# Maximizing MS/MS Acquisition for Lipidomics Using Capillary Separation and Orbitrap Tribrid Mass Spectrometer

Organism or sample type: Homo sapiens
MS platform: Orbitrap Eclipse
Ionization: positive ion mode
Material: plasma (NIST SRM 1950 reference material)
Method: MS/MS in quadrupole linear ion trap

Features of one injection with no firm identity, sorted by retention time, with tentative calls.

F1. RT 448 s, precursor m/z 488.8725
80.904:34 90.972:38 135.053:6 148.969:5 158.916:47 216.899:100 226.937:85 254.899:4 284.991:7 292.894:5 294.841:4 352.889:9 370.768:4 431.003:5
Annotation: Likely inorganic or metal-containing ion. Confidence 0.65.

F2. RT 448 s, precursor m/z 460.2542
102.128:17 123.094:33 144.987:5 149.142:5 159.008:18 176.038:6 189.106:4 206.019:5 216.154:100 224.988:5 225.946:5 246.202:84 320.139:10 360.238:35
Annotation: Best ion formula, uncertain: C22H38NO9+. A better scan would help confirm this. Some main peaks are unassigned, so the spectrum may be mixed.

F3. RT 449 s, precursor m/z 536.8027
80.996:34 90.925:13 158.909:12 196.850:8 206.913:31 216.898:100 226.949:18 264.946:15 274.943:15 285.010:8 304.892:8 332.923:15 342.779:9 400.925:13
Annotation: Likely inorganic or metal-containing ion. Confidence 0.65.

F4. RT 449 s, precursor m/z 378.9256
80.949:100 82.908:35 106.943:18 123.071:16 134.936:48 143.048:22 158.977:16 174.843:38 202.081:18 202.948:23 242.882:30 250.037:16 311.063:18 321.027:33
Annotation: Likely inorganic or metal-containing ion. Confidence 0.65.

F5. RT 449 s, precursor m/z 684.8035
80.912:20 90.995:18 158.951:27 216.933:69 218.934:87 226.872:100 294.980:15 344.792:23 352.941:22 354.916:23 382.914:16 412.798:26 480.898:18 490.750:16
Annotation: Likely inorganic or metal-containing ion. Confidence 0.65.

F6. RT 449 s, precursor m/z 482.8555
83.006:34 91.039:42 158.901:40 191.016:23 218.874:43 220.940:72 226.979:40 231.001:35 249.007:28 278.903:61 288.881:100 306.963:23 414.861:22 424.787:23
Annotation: Likely inorganic or metal-containing ion. Confidence 0.65.

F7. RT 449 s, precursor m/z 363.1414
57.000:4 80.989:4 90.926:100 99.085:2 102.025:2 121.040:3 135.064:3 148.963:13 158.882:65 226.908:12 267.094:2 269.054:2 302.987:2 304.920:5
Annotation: Best ion formula, uncertain: C17H24NaO7+. This ion alone may not settle the call. Some main peaks are unassigned, so the spectrum may be mixed.

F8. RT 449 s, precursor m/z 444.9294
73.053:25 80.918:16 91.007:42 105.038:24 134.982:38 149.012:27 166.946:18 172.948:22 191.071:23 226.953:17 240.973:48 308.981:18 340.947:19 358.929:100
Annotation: Likely inorganic or metal-containing ion. Confidence 0.65.

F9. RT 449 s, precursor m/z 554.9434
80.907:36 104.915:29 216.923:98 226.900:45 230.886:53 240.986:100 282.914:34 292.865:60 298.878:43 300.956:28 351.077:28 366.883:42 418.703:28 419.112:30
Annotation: Likely inorganic or metal-containing ion. Confidence 0.65.

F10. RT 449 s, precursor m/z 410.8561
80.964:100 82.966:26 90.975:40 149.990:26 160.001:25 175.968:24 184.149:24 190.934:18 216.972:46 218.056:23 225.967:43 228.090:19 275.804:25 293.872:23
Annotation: Likely inorganic or metal-containing ion. A better scan would help confirm this. Confidence 0.78.

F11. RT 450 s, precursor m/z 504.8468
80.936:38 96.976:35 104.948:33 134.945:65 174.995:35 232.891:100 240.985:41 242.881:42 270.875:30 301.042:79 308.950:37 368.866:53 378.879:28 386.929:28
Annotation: Likely inorganic or metal-containing ion. Confidence 0.65.

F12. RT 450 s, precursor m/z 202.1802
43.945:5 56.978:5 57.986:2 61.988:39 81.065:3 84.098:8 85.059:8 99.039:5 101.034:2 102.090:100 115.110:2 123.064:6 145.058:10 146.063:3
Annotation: The ion is C11H24NO2+.

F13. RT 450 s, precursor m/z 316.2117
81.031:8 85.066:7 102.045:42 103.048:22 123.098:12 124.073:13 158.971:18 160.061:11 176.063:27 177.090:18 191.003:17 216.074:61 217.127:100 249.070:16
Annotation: The ion is C16H30NO5+. A better scan would help confirm this. Some main peaks are unassigned, so the spectrum may be mixed.

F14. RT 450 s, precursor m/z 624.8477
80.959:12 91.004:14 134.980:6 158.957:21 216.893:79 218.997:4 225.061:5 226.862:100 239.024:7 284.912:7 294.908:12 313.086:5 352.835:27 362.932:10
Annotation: Likely inorganic or metal-containing ion. Confidence 0.65.

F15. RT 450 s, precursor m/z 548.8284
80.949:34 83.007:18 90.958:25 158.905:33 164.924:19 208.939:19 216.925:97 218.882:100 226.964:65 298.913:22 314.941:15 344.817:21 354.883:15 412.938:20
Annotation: Likely inorganic or metal-containing ion. Confidence 0.65.

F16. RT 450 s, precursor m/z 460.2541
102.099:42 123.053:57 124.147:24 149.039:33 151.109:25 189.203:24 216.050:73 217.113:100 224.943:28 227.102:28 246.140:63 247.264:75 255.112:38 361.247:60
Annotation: Best ion formula, uncertain: C22H38NO9+. A better scan would help confirm this. Some main peaks are unassigned, so the spectrum may be mixed.

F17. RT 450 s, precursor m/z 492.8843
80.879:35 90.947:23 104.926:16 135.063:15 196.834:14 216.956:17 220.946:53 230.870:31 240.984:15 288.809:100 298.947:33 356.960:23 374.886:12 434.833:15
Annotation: Likely inorganic or metal-containing ion. Confidence 0.65.

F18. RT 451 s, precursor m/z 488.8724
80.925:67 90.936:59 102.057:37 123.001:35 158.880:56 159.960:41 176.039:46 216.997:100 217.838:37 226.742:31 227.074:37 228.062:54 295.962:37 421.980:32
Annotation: Likely inorganic or metal-containing ion. A better scan would help confirm this. Confidence 0.78.

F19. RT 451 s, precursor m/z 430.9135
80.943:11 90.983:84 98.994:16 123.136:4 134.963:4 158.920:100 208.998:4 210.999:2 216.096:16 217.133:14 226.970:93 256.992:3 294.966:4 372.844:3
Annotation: Likely inorganic or metal-containing ion. Confidence 0.65.

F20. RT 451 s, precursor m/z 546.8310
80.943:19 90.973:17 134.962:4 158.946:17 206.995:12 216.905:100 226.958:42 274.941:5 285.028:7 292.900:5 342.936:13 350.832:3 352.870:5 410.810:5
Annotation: Likely inorganic or metal-containing ion. Confidence 0.65.

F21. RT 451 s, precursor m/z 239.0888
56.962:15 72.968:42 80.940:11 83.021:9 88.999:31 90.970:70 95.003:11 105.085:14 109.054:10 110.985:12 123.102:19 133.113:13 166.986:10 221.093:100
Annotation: Unassigned.

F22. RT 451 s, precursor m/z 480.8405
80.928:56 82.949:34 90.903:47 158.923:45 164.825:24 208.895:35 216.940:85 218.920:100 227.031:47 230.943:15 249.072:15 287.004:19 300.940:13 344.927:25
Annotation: Likely inorganic or metal-containing ion. Confidence 0.65.

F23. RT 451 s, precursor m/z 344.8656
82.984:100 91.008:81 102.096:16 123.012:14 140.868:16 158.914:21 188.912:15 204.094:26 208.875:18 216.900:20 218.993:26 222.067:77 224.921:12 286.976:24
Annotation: Likely inorganic or metal-containing ion. A better scan would help confirm this. Confidence 0.78.

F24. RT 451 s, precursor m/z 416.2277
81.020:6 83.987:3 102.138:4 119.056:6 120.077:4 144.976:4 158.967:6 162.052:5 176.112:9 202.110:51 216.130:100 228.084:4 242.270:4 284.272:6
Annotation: The ion is C20H34NO8+. A better scan would help confirm this. Some main peaks are unassigned, so the spectrum may be mixed.

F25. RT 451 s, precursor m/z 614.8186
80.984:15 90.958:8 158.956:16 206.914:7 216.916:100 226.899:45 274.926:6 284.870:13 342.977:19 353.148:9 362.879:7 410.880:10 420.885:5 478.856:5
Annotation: Likely inorganic or metal-containing ion. Confidence 0.65.

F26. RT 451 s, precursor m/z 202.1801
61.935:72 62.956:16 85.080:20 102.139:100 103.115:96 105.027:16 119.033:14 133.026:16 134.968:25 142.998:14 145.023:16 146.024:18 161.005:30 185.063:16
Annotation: Best ion formula, uncertain: C11H24NO2+. Some main peaks are unassigned, so the spectrum may be mixed.

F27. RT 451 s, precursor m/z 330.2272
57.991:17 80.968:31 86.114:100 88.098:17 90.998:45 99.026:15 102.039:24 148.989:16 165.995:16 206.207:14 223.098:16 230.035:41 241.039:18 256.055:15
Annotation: Best ion formula, uncertain: C17H32NO5+. A better scan would help confirm this. Some main peaks are unassigned, so the spectrum may be mixed.

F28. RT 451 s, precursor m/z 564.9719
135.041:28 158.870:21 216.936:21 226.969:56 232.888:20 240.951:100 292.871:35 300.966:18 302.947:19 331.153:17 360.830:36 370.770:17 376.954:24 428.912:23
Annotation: Likely inorganic or metal-containing ion. Confidence 0.65.

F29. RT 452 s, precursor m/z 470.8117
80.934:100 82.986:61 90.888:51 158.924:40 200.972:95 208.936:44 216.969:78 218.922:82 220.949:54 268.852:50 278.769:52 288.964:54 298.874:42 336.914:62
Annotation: Likely inorganic or metal-containing ion. Confidence 0.65.
